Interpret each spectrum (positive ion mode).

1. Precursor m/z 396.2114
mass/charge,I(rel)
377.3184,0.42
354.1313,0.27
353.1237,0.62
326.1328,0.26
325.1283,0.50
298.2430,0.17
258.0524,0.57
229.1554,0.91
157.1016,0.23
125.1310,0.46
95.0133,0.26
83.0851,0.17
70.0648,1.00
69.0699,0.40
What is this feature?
Fragments with one fitting formula: 157.1016 C12H13+, 95.0133 C5H3O2+, 83.0851 C6H11+, 70.0648 C4H8N+, 69.0699 C5H9+. No confident formula. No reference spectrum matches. Retention 7.7 min.

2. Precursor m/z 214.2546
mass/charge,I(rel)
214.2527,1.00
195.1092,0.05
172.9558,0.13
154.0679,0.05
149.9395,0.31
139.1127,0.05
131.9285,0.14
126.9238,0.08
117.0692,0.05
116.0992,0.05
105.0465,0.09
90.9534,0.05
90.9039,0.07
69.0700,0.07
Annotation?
Tentative composition C14H32N+. Retention 7.9 min.

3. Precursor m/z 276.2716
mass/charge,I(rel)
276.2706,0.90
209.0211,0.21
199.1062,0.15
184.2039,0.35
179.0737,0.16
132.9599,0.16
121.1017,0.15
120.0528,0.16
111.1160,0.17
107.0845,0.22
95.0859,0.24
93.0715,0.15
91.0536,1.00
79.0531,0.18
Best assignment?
No confident formula. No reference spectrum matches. Retention 8.4 min.

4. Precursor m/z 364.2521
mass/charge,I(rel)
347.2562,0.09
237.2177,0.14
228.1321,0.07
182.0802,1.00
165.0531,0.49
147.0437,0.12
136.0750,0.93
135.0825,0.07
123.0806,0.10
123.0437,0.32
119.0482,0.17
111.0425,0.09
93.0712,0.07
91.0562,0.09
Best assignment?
[M+H]+ of C21H33NO4; probably N-Dodecanoyl-Tyrosine, CCCCCCCCCCCC(=O)NC(Cc1ccc(O)cc1)C(=O)O or a near isomer. Retention 8.0 min.
Structure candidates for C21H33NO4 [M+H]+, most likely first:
- N-Dodecanoyl-Tyrosine, CCCCCCCCCCCC(=O)NC(Cc1ccc(O)cc1)C(=O)O 0.77
- something else 0.23
Assigned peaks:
- 119.0482 C8H7O+
- 123.0437 C7H7O2+
- 123.0806 C8H11O+
- 136.0750 C8H10NO+
- 147.0437 C9H7O2+
- 165.0531 C9H9O3+ loss of C12H25NO
- 182.0802 C9H12NO3+ loss of C12H22O

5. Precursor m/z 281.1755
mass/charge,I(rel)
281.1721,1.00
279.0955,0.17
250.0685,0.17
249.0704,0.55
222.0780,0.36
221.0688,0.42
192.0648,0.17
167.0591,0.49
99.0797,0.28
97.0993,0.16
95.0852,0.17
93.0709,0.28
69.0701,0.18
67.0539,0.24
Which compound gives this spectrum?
Ion formula C14H26NaO4+; adduct and structure open. This ion alone may not settle the call. Much of the strong signal is not assigned to this ion. Retention 7.9 min.

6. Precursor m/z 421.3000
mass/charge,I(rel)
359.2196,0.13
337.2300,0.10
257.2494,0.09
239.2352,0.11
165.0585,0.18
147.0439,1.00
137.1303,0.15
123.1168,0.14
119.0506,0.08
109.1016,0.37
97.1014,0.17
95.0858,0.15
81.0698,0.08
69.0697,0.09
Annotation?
Tentative composition C25H41O5+. Retention 8.7 min.
Structure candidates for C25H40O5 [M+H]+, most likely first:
- O=C(C=Cc1ccc(O)cc1)OC(CCCCCCO)CCCCCCCCCO 0.07
- CCCCCCCCCCCCCCCC(=O)OCC(C(=O)O)c1cccc(O)c1 (in silico) 0.05
- something else 0.88
Assigned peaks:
- 69.0697 C5H9+
- 81.0698 C6H9+
- 95.0858 C7H11+
- 97.1014 C7H13+
- 109.1016 C8H13+
- 123.1168 C9H15+
- 147.0439 C9H7O2+
- 239.2352 C16H31O+ loss of C9H10O4
- 359.2196 C22H31O4+ loss of C3H10O

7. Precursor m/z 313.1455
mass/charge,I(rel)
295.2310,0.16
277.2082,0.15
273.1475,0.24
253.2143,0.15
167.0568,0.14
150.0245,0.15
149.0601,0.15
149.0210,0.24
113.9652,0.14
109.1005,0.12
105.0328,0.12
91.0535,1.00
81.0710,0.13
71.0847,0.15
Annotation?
Tentatively Benzyl butyl phthalate, CCCCOC(=O)c1ccccc1C(=O)OCc1ccccc1 or a related isomer (C19H20O4, [M+H]+). Likely class: Benzene and substituted derivatives. Retention 9.0 min.
Structure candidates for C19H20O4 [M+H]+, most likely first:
- Benzyl butyl phthalate, CCCCOC(=O)c1ccccc1C(=O)OCc1ccccc1 0.58
- 1-O-benzyl 2-O-(2-methylpropyl) benzene-1,2-dicarboxylate, CC(C)COC(=O)c1ccccc1C(=O)OCc1ccccc1 0.03
- 4-O-benzyl 1-O-butyl benzene-1,4-dicarboxylate, CCCCOC(=O)c1ccc(C(=O)OCc2ccccc2)cc1 0.03
- something else 0.36
Assigned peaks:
- 71.0847 C5H11+
- 91.0535 C7H7+
- 105.0328 C7H5O+
- 109.1005 C8H13+
- 149.0601 C9H9O2+ loss of C10H12O2

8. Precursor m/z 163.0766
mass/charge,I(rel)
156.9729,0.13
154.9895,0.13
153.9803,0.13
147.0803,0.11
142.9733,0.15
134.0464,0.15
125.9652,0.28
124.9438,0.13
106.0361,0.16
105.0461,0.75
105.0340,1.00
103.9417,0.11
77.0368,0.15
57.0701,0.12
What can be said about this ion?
Ion C10H11O2+, likely [M+H]+ of C10H10O2; structure open. Much of the strong signal is not assigned to this ion. Retention 8.9 min.

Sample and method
Acquired on: Xevo G2 Q-Tof
Run type: medium control
Project: Stachybotrys at
